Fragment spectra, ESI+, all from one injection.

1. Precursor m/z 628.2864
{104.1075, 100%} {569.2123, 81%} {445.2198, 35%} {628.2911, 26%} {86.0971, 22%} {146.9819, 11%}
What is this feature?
By mass alone: 104.1075 C5H14NO+, 86.0971 C5H12N+. Tentative formulas, best first: C28H48NNaO11P+ (score 0.19, explains 87%). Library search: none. RT 202 s.

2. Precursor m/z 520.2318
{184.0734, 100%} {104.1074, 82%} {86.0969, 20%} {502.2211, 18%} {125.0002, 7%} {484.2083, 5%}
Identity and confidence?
By mass alone: 104.1074 C5H14NO+, 86.0969 C5H12N+. Tentative formulas, best first: C28H35NNaO7+ (score 0.45, explains 83%). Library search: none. RT 205 s.

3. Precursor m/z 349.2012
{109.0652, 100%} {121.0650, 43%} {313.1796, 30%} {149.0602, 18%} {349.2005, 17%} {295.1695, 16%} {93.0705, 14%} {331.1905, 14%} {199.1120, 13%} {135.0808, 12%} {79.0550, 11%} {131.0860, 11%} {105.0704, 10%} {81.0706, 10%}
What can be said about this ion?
C20H29O5+; most likely C20H28O5 as [M+H]+. No structure assigned. RT 206 s.
Annotated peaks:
m/z 79.0550 C6H7+
m/z 81.0706 C6H9+
m/z 93.0705 C7H9+
m/z 105.0704 C8H9+
m/z 109.0652 C7H9O+
m/z 121.0650 C8H9O+
m/z 131.0860 C10H11+
m/z 135.0808 C9H11O+
m/z 149.0602 C9H9O2+
m/z 199.1120 C14H15O+
m/z 295.1695 C20H23O2+ (3 H2O lost)
m/z 331.1905 C20H27O4+ (H2O lost)
m/z 349.2005 precursor

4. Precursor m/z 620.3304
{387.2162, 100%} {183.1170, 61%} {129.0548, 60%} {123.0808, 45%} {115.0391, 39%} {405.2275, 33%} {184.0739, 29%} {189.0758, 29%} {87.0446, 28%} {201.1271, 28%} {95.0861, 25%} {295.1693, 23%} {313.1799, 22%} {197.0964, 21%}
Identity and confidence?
By mass alone: 129.0548 C6H9O3+, 123.0808 C8H11O+, 115.0391 C5H7O3+, 95.0861 C7H11+, 87.0446 C4H7O2+. No formula scored well. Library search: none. RT 208 s.

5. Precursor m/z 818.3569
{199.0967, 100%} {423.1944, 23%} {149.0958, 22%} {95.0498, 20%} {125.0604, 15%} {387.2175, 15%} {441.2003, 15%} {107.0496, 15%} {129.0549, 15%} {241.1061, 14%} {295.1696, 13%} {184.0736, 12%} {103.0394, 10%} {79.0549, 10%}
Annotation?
By mass alone: 129.0549 C6H9O3+, 125.0604 C7H9O2+, 107.0496 C7H7O+, 103.0394 C4H7O3+, 95.0498 C6H7O+, 79.0549 C6H7+. No formula scored well. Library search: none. RT 214 s.

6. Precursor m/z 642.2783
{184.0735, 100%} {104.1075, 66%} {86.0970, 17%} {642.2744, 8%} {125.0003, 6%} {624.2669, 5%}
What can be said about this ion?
By mass alone: 104.1075 C5H14NO+, 86.0970 C5H12N+. No formula scored well. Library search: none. RT 215 s.

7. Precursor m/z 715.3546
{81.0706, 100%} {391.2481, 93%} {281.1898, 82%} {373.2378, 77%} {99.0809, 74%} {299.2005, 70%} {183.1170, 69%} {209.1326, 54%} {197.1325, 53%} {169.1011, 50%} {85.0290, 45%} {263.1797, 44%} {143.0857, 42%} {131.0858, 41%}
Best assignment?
Ion formula probably C35H55O15+. RT 216 s.
Annotated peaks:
m/z 81.0706 C6H9+
m/z 85.0290 C4H5O2+
m/z 99.0809 C6H11O+
m/z 131.0858 C10H11+
m/z 143.0857 C11H11+
m/z 169.1011 C13H13+
m/z 183.1170 C14H15+
m/z 197.1325 C15H17+
m/z 209.1326 C16H17+
m/z 263.1797 C20H23+
m/z 281.1898 C20H25O+
m/z 299.2005 C20H27O2+
m/z 373.2378 C23H33O4+
m/z 391.2481 C23H35O5+

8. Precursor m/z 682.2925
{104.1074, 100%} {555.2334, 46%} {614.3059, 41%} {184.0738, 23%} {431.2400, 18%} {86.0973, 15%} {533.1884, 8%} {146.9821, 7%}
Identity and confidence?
By mass alone: 104.1074 C5H14NO+, 86.0973 C5H12N+. No formula scored well. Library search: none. RT 218 s.

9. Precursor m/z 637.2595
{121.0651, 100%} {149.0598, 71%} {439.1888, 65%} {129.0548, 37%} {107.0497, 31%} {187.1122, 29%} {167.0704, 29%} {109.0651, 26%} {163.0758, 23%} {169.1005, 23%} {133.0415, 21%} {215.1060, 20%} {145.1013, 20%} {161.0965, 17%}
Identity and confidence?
By mass alone: 145.1013 C11H13+, 129.0548 C6H9O3+, 121.0651 C8H9O+, 109.0651 C7H9O+, 107.0497 C7H7O+. No formula scored well. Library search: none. RT 218 s.

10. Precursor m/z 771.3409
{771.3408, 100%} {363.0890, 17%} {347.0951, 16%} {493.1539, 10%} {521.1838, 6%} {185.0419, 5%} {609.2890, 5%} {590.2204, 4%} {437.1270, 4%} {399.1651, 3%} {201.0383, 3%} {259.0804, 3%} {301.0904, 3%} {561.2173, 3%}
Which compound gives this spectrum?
Ion formula probably C35H56NaO17+. RT 219 s.
Annotated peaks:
m/z 185.0419 C6H10NaO5+
m/z 201.0383 C6H10NaO6+
m/z 259.0804 C9H16NaO7+
m/z 301.0904 C11H18NaO8+
m/z 347.0951 C12H20NaO10+
m/z 437.1270 C15H26NaO13+
m/z 493.1539 C18H30NaO14+
m/z 521.1838 C20H34NaO14+
m/z 561.2173 C23H38NaO14+
m/z 609.2890 C29H46NaO12+
m/z 771.3408 precursor

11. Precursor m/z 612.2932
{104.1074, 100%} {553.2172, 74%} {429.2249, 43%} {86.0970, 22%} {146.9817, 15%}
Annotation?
Ion formula probably C28H48NNaO10P+. RT 221 s.
Annotated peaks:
m/z 86.0970 C5H12N+
m/z 104.1074 C5H14NO+
m/z 146.9817 C2H5NaO4P+
m/z 553.2172 C25H39NaO10P+ (C3H9N lost)

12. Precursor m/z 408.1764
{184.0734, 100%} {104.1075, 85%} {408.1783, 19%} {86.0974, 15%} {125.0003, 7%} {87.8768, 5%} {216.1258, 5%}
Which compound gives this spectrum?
By mass alone: 104.1075 C5H14NO+. Tentative formulas, best first: C19H26N3O7+ (score 0.21, explains 71%). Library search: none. RT 223 s.

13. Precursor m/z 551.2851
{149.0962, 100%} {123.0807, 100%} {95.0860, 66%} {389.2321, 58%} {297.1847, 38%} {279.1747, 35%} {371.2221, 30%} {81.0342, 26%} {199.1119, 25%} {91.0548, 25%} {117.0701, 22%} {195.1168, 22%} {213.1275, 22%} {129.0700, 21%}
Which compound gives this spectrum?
Ion formula probably C29H43O10+. RT 227 s.
Annotated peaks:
m/z 81.0342 C5H5O+
m/z 91.0548 C7H7+
m/z 95.0860 C7H11+
m/z 117.0701 C9H9+
m/z 123.0807 C8H11O+
m/z 129.0700 C10H9+
m/z 149.0962 C10H13O+
m/z 195.1168 C15H15+
m/z 199.1119 C14H15O+
m/z 213.1275 C15H17O+
m/z 279.1747 C20H23O+
m/z 371.2221 C23H31O4+
m/z 389.2321 C23H33O5+

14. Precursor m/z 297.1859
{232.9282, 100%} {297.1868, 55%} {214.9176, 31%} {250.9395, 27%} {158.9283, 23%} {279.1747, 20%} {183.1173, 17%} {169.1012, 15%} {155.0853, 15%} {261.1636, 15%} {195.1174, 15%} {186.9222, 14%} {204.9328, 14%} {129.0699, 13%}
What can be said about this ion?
Ion formula probably C20H25O2+. Much of the strong signal is not assigned to this ion. RT 231 s.

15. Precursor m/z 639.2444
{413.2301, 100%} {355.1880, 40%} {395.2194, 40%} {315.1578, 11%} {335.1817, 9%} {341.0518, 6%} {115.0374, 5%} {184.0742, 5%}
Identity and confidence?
Tentative formulas, best first: C29H44NaO12S+ (score 0.33, explains 82%). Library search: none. RT 241 s.

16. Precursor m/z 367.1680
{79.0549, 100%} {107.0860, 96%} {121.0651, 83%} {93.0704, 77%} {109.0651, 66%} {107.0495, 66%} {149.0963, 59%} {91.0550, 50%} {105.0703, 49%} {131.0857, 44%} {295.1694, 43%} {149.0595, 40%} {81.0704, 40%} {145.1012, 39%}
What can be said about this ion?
Tentative formulas, best first: C26H23O2+ (score 0.56, explains 92%); C18H27N2O4S+ (score 0.18, explains 92%); C20H28ClO4+ (score 0.09, explains 96%). If C26H23O2+: assigned ions: 149.0963 C10H13O+, 149.0595 C9H9O2+, 145.1012 C11H13+, 131.0857 C10H11+, 121.0651 C8H9O+, 109.0651 C7H9O+, 107.0860 C8H11+, 107.0495 C7H7O+, 105.0703 C8H9+, 93.0704 C7H9+, 91.0550 C7H7+, 81.0704 C6H9+, 79.0549 C6H7+. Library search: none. RT 242 s.

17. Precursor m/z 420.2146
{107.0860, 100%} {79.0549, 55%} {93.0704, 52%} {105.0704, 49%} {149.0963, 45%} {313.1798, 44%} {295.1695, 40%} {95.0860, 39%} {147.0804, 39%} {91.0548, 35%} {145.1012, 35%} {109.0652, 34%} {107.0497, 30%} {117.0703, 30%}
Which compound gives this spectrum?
By mass alone: 149.0963 C10H13O+, 145.1012 C11H13+, 117.0703 C9H9+, 109.0652 C7H9O+, 107.0860 C8H11+, 107.0497 C7H7O+, 105.0704 C8H9+, 95.0860 C7H11+, 93.0704 C7H9+, 91.0548 C7H7+, 79.0549 C6H7+. No formula scored well. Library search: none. RT 243 s.

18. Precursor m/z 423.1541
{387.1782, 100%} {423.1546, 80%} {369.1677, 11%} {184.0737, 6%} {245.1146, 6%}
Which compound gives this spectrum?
Ion formula probably C20H29ClNaO6+. RT 245 s.
Annotated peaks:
m/z 387.1782 C20H28NaO6+ (HCl lost)
m/z 423.1546 precursor

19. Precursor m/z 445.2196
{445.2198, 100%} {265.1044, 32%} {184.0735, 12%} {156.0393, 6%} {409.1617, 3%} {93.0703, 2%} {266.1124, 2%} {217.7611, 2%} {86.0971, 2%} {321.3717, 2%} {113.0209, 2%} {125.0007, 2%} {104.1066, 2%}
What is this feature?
By mass alone: 93.0703 C7H9+, 86.0971 C5H12N+. No formula scored well. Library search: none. RT 245 s.

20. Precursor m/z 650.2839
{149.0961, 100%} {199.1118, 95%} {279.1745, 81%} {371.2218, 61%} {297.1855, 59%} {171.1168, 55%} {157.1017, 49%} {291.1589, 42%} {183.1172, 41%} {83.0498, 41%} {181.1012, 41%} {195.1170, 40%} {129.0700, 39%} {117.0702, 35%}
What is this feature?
By mass alone: 171.1168 C13H15+, 157.1017 C12H13+, 129.0700 C10H9+, 117.0702 C9H9+, 83.0498 C5H7O+. No formula scored well. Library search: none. RT 246 s.

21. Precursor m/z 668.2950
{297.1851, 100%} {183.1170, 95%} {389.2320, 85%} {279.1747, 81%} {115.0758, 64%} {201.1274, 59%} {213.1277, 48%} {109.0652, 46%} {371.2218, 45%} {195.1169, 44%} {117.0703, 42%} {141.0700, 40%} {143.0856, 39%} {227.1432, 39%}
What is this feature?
By mass alone: 143.0856 C11H11+, 141.0700 C11H9+, 117.0703 C9H9+, 115.0758 C6H11O2+, 109.0652 C7H9O+. No formula scored well. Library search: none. RT 250 s.

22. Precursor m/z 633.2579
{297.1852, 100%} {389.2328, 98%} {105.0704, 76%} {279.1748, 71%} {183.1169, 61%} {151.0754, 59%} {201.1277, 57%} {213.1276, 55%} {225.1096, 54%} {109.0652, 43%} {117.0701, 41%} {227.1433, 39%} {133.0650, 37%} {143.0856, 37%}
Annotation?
By mass alone: 143.0856 C11H11+, 117.0701 C9H9+, 109.0652 C7H9O+, 105.0704 C8H9+. No formula scored well. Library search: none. RT 251 s.

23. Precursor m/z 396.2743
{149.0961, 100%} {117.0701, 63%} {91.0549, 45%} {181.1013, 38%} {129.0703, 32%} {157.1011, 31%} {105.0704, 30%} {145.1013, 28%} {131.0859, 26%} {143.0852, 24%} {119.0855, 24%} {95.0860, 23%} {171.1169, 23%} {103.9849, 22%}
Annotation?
C22H38NO5+; most likely C22H34O5 as [M+NH4]+. No structure assigned. RT 253 s.
Annotated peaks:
m/z 91.0549 C7H7+
m/z 95.0860 C7H11+
m/z 105.0704 C8H9+
m/z 117.0701 C9H9+
m/z 119.0855 C9H11+
m/z 129.0703 C10H9+
m/z 131.0859 C10H11+
m/z 143.0852 C11H11+
m/z 145.1013 C11H13+
m/z 149.0961 C10H13O+
m/z 157.1011 C12H13+
m/z 171.1169 C13H15+
m/z 181.1013 C14H13+

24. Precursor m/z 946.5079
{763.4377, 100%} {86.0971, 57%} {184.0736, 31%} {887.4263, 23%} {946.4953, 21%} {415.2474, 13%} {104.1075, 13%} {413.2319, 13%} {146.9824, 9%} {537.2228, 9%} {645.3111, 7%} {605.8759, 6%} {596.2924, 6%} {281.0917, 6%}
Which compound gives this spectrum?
By mass alone: 104.1075 C5H14NO+, 86.0971 C5H12N+. No formula scored well. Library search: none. RT 260 s.

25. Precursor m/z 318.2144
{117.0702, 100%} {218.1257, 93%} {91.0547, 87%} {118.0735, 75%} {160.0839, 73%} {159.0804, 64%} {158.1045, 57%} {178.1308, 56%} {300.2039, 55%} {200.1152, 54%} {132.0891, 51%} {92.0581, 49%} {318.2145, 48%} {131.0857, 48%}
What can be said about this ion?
Ion formula probably C20H29O3+. The selected precursor is its M+1 isotope peak. RT 263 s.

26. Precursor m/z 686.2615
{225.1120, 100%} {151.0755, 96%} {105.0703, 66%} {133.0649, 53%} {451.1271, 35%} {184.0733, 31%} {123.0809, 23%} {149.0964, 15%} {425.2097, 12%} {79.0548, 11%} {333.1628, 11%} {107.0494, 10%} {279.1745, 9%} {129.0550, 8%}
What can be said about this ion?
By mass alone: 149.0964 C10H13O+, 129.0550 C6H9O3+, 123.0809 C8H11O+, 107.0494 C7H7O+, 105.0703 C8H9+, 79.0548 C6H7+. No formula scored well. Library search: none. RT 265 s.

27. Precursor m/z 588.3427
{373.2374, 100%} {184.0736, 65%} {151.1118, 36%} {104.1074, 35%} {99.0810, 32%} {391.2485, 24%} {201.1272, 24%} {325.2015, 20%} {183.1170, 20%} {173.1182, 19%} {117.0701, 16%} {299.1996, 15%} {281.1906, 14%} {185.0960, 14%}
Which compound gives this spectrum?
By mass alone: 173.1182 C9H17O3+, 117.0701 C9H9+, 104.1074 C5H14NO+, 99.0810 C6H11O+. Tentative formulas, best first: C35H46N3O5+ (score 0.18, explains 100%). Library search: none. RT 267 s.

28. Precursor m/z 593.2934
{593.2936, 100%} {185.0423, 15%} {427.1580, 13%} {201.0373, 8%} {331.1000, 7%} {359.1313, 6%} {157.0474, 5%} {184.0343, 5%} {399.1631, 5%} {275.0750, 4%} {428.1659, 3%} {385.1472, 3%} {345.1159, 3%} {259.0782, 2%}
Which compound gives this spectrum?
Ion formula probably C29H46NaO11+. RT 270 s.
Annotated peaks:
m/z 157.0474 C5H10NaO4+
m/z 185.0423 C6H10NaO5+
m/z 201.0373 C6H10NaO6+
m/z 275.0750 C9H16NaO8+
m/z 331.1000 C12H20NaO9+
m/z 345.1159 C13H22NaO9+
m/z 359.1313 C14H24NaO9+
m/z 385.1472 C16H26NaO9+
m/z 399.1631 C17H28NaO9+
m/z 427.1580 C18H28NaO10+
m/z 428.1659 C18H29NaO10+•
m/z 593.2936 precursor

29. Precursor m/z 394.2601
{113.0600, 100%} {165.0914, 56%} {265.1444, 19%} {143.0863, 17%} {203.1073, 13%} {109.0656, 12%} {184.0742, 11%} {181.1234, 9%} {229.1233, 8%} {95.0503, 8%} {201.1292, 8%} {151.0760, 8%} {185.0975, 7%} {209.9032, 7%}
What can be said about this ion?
By mass alone: 151.0760 C9H11O2+, 143.0863 C11H11+, 113.0600 C6H9O2+, 109.0656 C7H9O+. Tentative formulas, best first: C22H36NO5+ (score 0.23, explains 77%). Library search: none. RT 271 s.

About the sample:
Species: Stachytarpheta cayennensis
MS platform: Q Exactive
Method: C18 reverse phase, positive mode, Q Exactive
Material: plant
Extract: methanol-water (4:1)
Latitude and longitude as deposited: 21.64 N, 158.07 W
Data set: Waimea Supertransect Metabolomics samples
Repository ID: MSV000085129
